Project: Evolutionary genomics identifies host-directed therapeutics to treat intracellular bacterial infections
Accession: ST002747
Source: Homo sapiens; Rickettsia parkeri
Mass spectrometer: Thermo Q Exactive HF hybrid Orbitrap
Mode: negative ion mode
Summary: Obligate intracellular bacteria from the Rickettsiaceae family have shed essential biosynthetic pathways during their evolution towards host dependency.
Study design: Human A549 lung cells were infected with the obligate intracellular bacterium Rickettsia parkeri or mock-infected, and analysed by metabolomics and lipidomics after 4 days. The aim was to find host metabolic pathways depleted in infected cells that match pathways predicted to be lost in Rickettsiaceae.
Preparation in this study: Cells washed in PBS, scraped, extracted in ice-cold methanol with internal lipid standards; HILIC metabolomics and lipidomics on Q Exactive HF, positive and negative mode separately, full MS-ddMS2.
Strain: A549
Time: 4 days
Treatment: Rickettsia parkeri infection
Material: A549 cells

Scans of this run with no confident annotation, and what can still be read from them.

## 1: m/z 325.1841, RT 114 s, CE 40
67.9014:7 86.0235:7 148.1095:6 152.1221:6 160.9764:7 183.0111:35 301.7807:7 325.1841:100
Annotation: Ion C18H29O3S-, likely [M-H]- of C18H30O3S; structure open. Likely class: Benzene and substituted derivatives. A better scan would help confirm this. The spectrum may be mixed.
Assigned peaks: 183.0111 = C8H7O3S-; 325.1841 = C18H29O3S- (precursor)
Possible structures for C18H30O3S [M-H]- (probability): Dodecylbenzenesulfonic acid, CCCCCCCCCCCCc1ccc(S(=O)(=O)O)cc1 (0.30); 2-dodecylbenzenesulfonic acid, CCCCCCCCCCCCc1ccccc1S(=O)(=O)O (0.05); 4-dodecan-3-ylbenzenesulfonic acid, CCCCCCCCCC(CC)c1ccc(S(=O)(=O)O)cc1 (0.04); something else (0.61)

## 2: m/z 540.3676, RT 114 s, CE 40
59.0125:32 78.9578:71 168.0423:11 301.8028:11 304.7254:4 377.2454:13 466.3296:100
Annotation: A weak lead: PC O-16:0, C24H52NO6P, [M+CH3COO]-.
Assigned peaks: 168.0423 = C4H11NO4P-; 377.2454 = C19H38O5P-; 466.3296 = C23H49NO6P- loss of C3H6O2

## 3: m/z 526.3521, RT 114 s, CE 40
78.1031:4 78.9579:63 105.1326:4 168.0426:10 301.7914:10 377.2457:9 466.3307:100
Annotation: A weak lead: LPC O-16:0, C24H52NO6P, [M+HCOO]-.
Assigned peaks: 168.0426 = C4H11NO4P-; 377.2457 = C19H38O5P-; 466.3307 = C23H49NO6P- loss of C2H4O2

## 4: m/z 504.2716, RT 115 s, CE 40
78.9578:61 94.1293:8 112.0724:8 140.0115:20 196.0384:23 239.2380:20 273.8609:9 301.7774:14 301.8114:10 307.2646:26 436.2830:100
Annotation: Likely the lipid LPE O-16:1 (C21H44NO6P, [M-H+HCOONa]-). This ion alone may not settle the call.
Assigned peaks: 239.2380 = C16H31O-; 307.2646 = C20H35O2-; 436.2830 = C21H43NO6P- loss of CHNaO2

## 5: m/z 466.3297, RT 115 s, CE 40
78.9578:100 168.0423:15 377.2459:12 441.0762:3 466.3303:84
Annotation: Ion C23H49NO6P-, likely [M-H]- of C23H50NO6P; structure open.

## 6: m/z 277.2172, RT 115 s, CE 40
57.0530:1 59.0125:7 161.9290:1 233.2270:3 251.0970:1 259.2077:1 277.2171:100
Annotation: Ion formula C18H29O2-; adduct and structure open. A better scan would help confirm this.

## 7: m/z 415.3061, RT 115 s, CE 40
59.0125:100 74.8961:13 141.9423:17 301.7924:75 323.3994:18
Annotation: Tentative composition C23H43O6-. A better scan would help confirm this. Much of the strong signal is not assigned to this ion.

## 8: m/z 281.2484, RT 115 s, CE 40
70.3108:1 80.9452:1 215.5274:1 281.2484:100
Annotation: Tentative composition C18H33O2-. A better scan would help confirm this.

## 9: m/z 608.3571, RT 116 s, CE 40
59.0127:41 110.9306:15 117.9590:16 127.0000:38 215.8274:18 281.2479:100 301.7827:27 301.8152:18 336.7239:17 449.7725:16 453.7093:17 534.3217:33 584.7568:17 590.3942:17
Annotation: Likely the lipid PC 20:1 (C28H54NO8P, [M+HCOO]-). Much of the strong signal is not assigned to this ion.

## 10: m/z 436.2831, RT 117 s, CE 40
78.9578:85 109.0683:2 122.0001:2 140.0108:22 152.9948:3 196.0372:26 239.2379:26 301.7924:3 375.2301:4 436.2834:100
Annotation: Ion formula C21H43NO6P-; adduct and structure open.

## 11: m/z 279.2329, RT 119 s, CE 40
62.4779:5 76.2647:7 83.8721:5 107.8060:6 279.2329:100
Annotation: Tentative composition C18H31O2-. A better scan would help confirm this.

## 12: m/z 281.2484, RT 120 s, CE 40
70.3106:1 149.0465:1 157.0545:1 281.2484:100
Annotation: Tentative composition C18H33O2-. A better scan would help confirm this.

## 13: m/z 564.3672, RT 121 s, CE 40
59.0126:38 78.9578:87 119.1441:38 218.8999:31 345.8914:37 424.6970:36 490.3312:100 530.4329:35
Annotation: Tentative composition C28H55NO8P-.

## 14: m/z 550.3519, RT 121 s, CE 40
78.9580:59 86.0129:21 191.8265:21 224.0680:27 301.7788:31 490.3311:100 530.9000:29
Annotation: Tentative composition C27H53NO8P-. A better scan would help confirm this.
Assigned peaks: 78.9580 = O3P-; 224.0680 = C11H12O5-•; 490.3311 = C25H49NO6P- loss of C2H4O2
Possible structures for C27H54NO8P [M-H]- (probability): CCCCCCCCCCCC(=O)OC(COC(=O)CCCCCCCCCCCN)COP(=O)(O)O (0.09); something else (0.91)

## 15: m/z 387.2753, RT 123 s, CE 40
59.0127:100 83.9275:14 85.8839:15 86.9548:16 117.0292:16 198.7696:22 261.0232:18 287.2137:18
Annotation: Tentative composition C21H39O6-. A better scan would help confirm this. Much of the strong signal is not assigned to this ion.

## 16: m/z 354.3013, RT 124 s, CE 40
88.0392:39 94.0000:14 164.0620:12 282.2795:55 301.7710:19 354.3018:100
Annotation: Tentative composition C21H40NO3-. A better scan would help confirm this.

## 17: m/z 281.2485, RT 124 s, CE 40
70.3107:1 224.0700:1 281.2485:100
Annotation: Tentative composition C18H33O2-. A better scan would help confirm this.

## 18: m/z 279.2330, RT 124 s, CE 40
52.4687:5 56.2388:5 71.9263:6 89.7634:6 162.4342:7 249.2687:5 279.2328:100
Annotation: Tentative composition C18H31O2-. A better scan would help confirm this.

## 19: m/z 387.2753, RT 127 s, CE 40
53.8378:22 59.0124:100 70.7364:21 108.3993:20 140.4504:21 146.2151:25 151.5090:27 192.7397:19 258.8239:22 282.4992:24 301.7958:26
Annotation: Tentative composition C21H39O6-. A better scan would help confirm this. Much of the strong signal is not assigned to this ion.

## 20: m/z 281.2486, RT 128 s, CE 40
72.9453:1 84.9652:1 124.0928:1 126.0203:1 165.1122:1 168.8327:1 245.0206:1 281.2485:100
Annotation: Tentative composition C18H33O2-. A better scan would help confirm this.

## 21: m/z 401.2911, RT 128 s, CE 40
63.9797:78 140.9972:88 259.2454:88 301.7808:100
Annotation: Tentative composition C22H41O6-. Much of the strong signal is not assigned to this ion.

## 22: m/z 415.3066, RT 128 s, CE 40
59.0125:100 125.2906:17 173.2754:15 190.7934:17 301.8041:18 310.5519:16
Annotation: Tentative composition C23H43O6-. A better scan would help confirm this.

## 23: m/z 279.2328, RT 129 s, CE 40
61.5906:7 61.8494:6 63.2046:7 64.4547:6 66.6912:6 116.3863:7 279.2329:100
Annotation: Tentative composition C18H31O2-. A better scan would help confirm this.

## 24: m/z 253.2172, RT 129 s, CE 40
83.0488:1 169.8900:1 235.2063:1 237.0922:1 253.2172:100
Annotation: Tentative composition C16H29O2-. A better scan would help confirm this.

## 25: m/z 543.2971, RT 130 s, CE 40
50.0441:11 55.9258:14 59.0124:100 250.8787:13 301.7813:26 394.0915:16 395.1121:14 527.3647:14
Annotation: Ion C31H43O8-, likely [M-H]- of C31H44O8; structure open. Much of the strong signal is not assigned to this ion.
